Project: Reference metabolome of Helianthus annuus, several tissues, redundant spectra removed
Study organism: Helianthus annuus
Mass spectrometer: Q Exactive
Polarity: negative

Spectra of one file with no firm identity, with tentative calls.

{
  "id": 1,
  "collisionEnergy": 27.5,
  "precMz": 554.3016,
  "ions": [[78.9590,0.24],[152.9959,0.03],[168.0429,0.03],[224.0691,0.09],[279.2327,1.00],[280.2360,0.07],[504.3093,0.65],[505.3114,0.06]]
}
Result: Ion formula probably C26H50ClNO7P-.

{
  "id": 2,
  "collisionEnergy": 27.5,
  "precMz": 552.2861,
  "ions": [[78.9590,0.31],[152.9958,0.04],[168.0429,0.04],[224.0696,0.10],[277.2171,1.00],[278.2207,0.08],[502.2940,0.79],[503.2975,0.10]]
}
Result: Ion formula probably C26H48ClNO7P-. Class: Glycerophospholipids.

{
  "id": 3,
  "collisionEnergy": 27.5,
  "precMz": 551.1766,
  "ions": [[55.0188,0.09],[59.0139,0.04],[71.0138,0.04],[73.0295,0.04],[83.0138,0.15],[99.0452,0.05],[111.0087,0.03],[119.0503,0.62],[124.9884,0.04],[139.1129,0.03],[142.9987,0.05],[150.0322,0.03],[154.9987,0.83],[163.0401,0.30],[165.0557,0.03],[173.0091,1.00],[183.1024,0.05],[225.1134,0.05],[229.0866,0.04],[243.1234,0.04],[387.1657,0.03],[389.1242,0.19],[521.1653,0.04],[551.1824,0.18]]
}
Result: C26H31O13-; most likely C26H32O13 as [M-H]-. No structure assigned.
Peak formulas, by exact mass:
551.1824 C26H31O13- precursor
389.1242 C20H21O8-
225.1134 C12H17O4-
183.1024 C10H15O3-
173.0091 C6H5O6-
163.0401 C9H7O3-
142.9987 C5H3O5-
119.0503 C8H7O-
99.0452 C5H7O2-
83.0138 C4H3O2-
59.0139 C2H3O2-
55.0188 C3H3O-

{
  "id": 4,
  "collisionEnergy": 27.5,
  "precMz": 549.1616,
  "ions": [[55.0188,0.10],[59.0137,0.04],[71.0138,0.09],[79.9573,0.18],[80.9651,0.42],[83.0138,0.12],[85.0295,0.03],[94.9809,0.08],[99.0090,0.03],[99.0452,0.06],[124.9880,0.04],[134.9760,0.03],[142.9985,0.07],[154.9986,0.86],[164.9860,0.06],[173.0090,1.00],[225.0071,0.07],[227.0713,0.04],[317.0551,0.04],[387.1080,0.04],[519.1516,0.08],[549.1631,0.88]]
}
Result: Ion formula probably C26H29O13-.
Peak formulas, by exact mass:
549.1631 C26H29O13- precursor
519.1516 C25H27O12- (CH2O lost)
173.0090 C6H5O6-
142.9985 C5H3O5-
99.0452 C5H7O2-
83.0138 C4H3O2-
71.0138 C3H3O2-
55.0188 C3H3O-

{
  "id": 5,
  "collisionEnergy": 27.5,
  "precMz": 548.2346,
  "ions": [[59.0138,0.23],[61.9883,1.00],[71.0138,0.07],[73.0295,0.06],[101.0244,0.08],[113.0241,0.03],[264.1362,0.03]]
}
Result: Ion formula probably C24H38NO13-.
Peak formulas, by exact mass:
101.0244 C4H5O3-
73.0295 C3H5O2-
71.0138 C3H3O2-
59.0138 C2H3O2-

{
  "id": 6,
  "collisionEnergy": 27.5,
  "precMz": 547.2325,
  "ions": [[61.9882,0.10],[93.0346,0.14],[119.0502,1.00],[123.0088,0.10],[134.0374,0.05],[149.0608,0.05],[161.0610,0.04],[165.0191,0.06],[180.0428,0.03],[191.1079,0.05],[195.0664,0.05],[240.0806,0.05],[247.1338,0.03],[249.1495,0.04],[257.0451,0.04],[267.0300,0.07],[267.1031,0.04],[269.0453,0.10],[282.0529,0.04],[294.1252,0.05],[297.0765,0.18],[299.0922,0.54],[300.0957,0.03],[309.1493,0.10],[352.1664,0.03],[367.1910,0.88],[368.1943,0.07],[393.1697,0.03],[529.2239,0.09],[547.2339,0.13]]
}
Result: By mass alone: 119.0502 C8H7O-, 93.0346 C6H5O-.

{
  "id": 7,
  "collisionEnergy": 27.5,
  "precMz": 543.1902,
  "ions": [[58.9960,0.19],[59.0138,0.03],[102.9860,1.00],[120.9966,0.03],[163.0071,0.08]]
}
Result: Ranked ion formulas (unconfirmed): C25H35O11S- (score 0.38, explains 91%).

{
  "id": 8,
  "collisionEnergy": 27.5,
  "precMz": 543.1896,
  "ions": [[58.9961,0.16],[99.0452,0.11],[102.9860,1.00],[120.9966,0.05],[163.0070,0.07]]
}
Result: By mass alone: 99.0452 C5H7O2-. Ranked ion formulas (unconfirmed): C25H35O11S- (score 0.37, explains 96%).

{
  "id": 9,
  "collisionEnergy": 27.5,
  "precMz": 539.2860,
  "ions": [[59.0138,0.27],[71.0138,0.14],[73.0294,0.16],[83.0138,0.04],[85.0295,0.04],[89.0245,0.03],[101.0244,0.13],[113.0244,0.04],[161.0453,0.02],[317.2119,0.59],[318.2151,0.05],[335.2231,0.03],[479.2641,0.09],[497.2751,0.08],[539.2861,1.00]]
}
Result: Composition C28H43O10-; not identified further.

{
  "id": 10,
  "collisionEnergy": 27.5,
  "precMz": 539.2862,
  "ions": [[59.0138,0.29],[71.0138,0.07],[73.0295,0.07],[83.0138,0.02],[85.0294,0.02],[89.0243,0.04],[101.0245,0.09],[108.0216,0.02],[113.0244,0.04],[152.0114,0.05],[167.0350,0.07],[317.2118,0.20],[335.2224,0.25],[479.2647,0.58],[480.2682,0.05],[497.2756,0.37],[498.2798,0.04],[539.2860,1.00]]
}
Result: Composition C28H43O10-; not identified further.

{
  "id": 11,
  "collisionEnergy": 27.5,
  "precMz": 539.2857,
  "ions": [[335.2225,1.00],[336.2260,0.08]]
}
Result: C28H43O10-; most likely C28H44O10 as [M-H]-. No structure assigned.

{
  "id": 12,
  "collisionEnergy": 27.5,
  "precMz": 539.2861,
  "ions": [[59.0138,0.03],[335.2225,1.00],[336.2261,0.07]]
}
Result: C28H43O10-; most likely C28H44O10 as [M-H]-. No structure assigned.

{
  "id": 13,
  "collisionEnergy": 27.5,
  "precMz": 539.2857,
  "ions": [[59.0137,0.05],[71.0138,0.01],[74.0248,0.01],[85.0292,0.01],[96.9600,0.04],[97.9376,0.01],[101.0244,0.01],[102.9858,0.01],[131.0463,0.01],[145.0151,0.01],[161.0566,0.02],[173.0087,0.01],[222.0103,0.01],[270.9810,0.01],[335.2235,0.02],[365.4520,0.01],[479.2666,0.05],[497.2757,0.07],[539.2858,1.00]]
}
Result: Ion formula probably C28H43O10-.
Peak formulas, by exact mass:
539.2858 C28H43O10- precursor
497.2757 C26H41O9- (C2H2O lost)
479.2666 C26H39O8- (C2H4O2 lost)
335.2235 C20H31O4-
173.0087 C6H5O6-
145.0151 C5H5O5-
101.0244 C4H5O3-
85.0292 C4H5O2-
71.0138 C3H3O2-
59.0137 C2H3O2-

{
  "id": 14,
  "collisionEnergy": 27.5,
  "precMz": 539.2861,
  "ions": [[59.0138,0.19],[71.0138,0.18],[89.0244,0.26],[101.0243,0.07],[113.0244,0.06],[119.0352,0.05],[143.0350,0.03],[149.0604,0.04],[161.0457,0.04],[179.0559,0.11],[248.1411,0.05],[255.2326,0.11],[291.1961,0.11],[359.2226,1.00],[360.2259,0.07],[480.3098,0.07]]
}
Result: C28H43O10-; most likely C28H44O10 as [M-H]-. No structure assigned.

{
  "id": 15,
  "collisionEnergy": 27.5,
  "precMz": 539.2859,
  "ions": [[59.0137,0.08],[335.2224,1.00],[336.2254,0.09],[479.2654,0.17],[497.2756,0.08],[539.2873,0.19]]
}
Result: Composition C28H43O10-; not identified further.

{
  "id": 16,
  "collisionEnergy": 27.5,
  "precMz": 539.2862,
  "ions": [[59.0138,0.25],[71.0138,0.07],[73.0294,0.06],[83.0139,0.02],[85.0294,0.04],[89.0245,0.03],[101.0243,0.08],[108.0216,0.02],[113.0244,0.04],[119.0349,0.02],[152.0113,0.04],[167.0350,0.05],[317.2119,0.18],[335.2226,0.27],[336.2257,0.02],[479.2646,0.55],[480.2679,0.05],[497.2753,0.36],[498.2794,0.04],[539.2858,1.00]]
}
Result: Composition C28H43O10-; not identified further.
